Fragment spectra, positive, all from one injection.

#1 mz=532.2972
  MZ 518.2463, I 35
  MZ 516.2137, I 15
  MZ 500.2449, I 23
  MZ 496.2597, I 18
  MZ 479.2572, I 17
  MZ 478.2569, I 49
  MZ 461.2505, I 16
  MZ 460.2520, I 52, assignment C26H38NO4S+
  MZ 411.2487, I 81
  MZ 353.2484, I 38, assignment C24H33O2+
  MZ 336.2385, I 29
  MZ 335.2365, I 98, assignment C24H31O+
  MZ 335.1887, I 15
  MZ 317.2249, I 35, assignment C24H29+
  MZ 307.2374, I 22
  MZ 293.2273, I 27
  MZ 271.2013, I 17
  MZ 255.2088, I 55
  MZ 254.1971, I 21
  MZ 253.1964, I 55, assignment C19H25+
  MZ 227.1454, I 38
  MZ 225.1675, I 19, assignment C14H25S+
  MZ 213.1639, I 17, assignment C16H21+
  MZ 208.0640, I 17, assignment C7H14NO4S+
  MZ 199.1506, I 30, assignment C12H23S+
  MZ 196.0275, I 16, assignment C5H10NO5S+
  MZ 148.0042, I 100
  MZ 126.0205, I 33
Best ion formula, uncertain: C26H46NO8S+. Estimated probability 0.57. Eluted at 4.0 min.

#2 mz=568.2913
  MZ 568.2876, I 7, assignment precursor
  MZ 566.2420, I 4
  MZ 551.2830, I 5
  MZ 550.2784, I 15, assignment C27H45NNaO7S+
  MZ 550.2103, I 3
  MZ 534.2723, I 3
  MZ 533.2749, I 6
  MZ 532.2723, I 19
  MZ 530.2252, I 3
  MZ 515.2612, I 8
  MZ 514.2584, I 24
  MZ 497.2453, I 3
  MZ 496.2498, I 8
  MZ 493.2832, I 3
  MZ 492.2798, I 5
  MZ 414.2657, I 9
  MZ 413.2671, I 36
  MZ 396.2592, I 6
  MZ 395.2556, I 24
  MZ 377.2514, I 3
  MZ 337.2486, I 7, assignment C22H34NaO+
  MZ 227.1440, I 2
  MZ 213.1659, I 3
  MZ 180.0098, I 4
  MZ 179.0188, I 5
  MZ 178.0150, I 100
  MZ 160.0044, I 9
  MZ 156.0329, I 3
Tentatively CC(CCC(=O)NC(CO)CS(=O)(=O)O)C1CCC2C3C(O)CC4CC(O)CCC4(C)C3CC(O)C12C (C27H47NO8S, [M+Na]+). Likely class: Steroids and steroid derivatives. Estimated probability 0.67. Eluted at 4.1 min.
Structure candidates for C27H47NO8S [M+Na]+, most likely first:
  CC(CCC(=O)NC(CO)CS(=O)(=O)O)C1CCC2C3C(O)CC4CC(O)CCC4(C)C3CC(O)C12C: 67%
  other: 33%

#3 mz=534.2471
  MZ 479.2637, I 14
  MZ 478.2526, I 39
  MZ 462.2537, I 14
  MZ 461.2546, I 34
  MZ 460.2515, I 84, assignment C24H39NNaO4S+
  MZ 410.2260, I 13
  MZ 409.2343, I 75, assignment C24H34NaO4+
  MZ 378.1720, I 17
  MZ 353.2474, I 20
  MZ 336.2399, I 30
  MZ 335.2340, I 100, assignment C22H32NaO+
  MZ 317.2215, I 29
  MZ 307.2449, I 15
  MZ 267.1748, I 16
  MZ 253.1520, I 26
  MZ 243.1422, I 11, assignment C13H23O2S+
  MZ 241.1615, I 11
  MZ 237.1659, I 13
  MZ 235.1532, I 20
  MZ 227.1416, I 27, assignment C14H20NaO+
  MZ 225.1642, I 19
  MZ 211.1507, I 15
  MZ 209.1382, I 22
  MZ 208.0653, I 68, assignment C7H14NO4S+
  MZ 199.1467, I 17
  MZ 184.0754, I 13
  MZ 148.0061, I 40, assignment C4H6NO3S+
  MZ 126.0230, I 50, assignment C2H8NO3S+
Best ion formula, uncertain: C26H41NNaO7S+. Another ion of the same compound would help confirm this. Estimated probability 0.73. Eluted at 4.0 min.

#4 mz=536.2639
  MZ 536.2706, I 18, assignment precursor
  MZ 534.2320, I 4
  MZ 520.2687, I 4
  MZ 519.2429, I 5, assignment C26H40NaO7S+
  MZ 518.2554, I 31, assignment C26H41NNaO6S+
  MZ 518.1729, I 4
  MZ 501.2383, I 7
  MZ 500.2463, I 27
  MZ 429.2646, I 5
  MZ 413.2571, I 4
  MZ 412.2541, I 12
  MZ 411.2493, I 43, assignment C24H36NaO4+
  MZ 394.2407, I 3
  MZ 393.2356, I 12
  MZ 376.2339, I 4
  MZ 375.2371, I 11
  MZ 336.2406, I 4, assignment C16H34NO6+
  MZ 335.2386, I 4
  MZ 255.2110, I 3
  MZ 254.1981, I 3
  MZ 224.1541, I 3
  MZ 166.0082, I 3
  MZ 156.0309, I 3
  MZ 150.0022, I 8
  MZ 149.0121, I 5
  MZ 148.0049, I 100, assignment C2H7NNaO3S+
  MZ 147.9624, I 4
  MZ 147.1191, I 3
Tentatively CC(CCC(=O)NCCS(=O)(=O)O)C1CCC2C3C(O)CC4CC(O)CCC4(C)C3CC(=O)C12C or a related isomer (C26H43NO7S, [M+Na]+). Likely class: Steroids and steroid derivatives. Estimated probability 0.59. Eluted at 4.0 min.

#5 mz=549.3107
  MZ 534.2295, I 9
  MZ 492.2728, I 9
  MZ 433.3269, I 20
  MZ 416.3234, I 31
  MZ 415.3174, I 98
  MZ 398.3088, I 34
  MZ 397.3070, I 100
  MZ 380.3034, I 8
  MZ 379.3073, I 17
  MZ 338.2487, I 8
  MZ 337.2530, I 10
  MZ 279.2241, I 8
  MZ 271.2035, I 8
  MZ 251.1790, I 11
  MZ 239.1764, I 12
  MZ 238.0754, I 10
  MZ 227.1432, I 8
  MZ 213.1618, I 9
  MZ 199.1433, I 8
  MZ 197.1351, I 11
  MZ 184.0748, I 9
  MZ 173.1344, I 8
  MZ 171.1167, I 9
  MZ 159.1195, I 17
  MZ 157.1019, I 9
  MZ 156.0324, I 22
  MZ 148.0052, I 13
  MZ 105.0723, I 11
Best ion formula, uncertain: C27H49O9S+. This scan alone may not settle the call. Some main peaks are unassigned, so the spectrum may be mixed. Eluted at 4.0 min.

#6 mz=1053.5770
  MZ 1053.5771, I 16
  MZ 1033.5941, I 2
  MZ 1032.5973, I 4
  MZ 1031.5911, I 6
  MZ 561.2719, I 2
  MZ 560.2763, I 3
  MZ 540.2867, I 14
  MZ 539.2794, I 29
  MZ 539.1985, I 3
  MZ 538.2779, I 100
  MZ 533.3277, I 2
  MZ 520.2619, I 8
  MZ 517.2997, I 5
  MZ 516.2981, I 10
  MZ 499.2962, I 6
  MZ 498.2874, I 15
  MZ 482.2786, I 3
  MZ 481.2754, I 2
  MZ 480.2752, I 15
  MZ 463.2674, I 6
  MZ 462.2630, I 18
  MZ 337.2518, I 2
Ion formula C52H90N2NaO14S2+; adduct and structure open. Some main peaks are unassigned, so the spectrum may be mixed. Eluted at 4.3 min.

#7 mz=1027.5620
  MZ 1011.2896, I 6
  MZ 643.3276, I 7
  MZ 559.2668, I 7
  MZ 558.2327, I 13
  MZ 515.2936, I 19
  MZ 515.2264, I 7
  MZ 514.2847, I 79
  MZ 498.2683, I 11
  MZ 497.2814, I 26
  MZ 496.2758, I 100
  MZ 496.1806, I 8
  MZ 494.2558, I 9
  MZ 480.2787, I 10
  MZ 479.2607, I 28
  MZ 478.2497, I 52
  MZ 462.2690, I 17
  MZ 461.2548, I 8
  MZ 460.2541, I 19
  MZ 460.2108, I 7
  MZ 356.1909, I 5
  MZ 354.2452, I 7
  MZ 353.2468, I 10
  MZ 335.2380, I 20
  MZ 317.2401, I 6
  MZ 245.1027, I 6
  MZ 237.1230, I 5, assignment C12H17N2O3+
  MZ 208.0720, I 8
  MZ 184.0760, I 6, assignment C12H10NO+
Best ion formula, uncertain: C52H87N2O14S2+. Estimated probability 0.78. Eluted at 4.0 min.

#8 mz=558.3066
  MZ 540.3072, I 7
  MZ 522.2809, I 11
  MZ 512.2668, I 9, assignment C26H42NO7S+
  MZ 505.2633, I 7, assignment C28H41O6S+
  MZ 504.2776, I 15, assignment C28H42NO5S+
  MZ 490.2527, I 7
  MZ 353.2455, I 47
  MZ 353.1918, I 7
  MZ 336.2465, I 20
  MZ 335.2355, I 71
  MZ 317.2277, I 29
  MZ 307.2466, I 8
  MZ 275.1819, I 8
  MZ 253.1619, I 7, assignment C15H25OS+
  MZ 243.1776, I 7, assignment C14H27OS+
  MZ 235.1465, I 8
  MZ 227.1433, I 20, assignment C16H19O+
  MZ 225.1598, I 10
  MZ 213.1630, I 9, assignment C16H21+
  MZ 211.1546, I 7
  MZ 209.1308, I 10
  MZ 199.1467, I 8
  MZ 197.1309, I 11
  MZ 170.0496, I 100, assignment C4H12NO4S+
  MZ 159.1188, I 7
  MZ 157.1020, I 8, assignment C12H13+
  MZ 156.0342, I 18, assignment C3H10NO4S+
  MZ 138.0227, I 25, assignment C3H8NO3S+
Best ion formula, uncertain: C28H48NO8S+. Likely class: Steroids and steroid derivatives. Estimated probability 0.88. Eluted at 4.1 min.

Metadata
Source given for the study: animalia
Mass spectrometer: maXis
Preparation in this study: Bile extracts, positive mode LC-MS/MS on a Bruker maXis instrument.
Method: positive mode LC-MS/MS, maXis
Material: bile
Study: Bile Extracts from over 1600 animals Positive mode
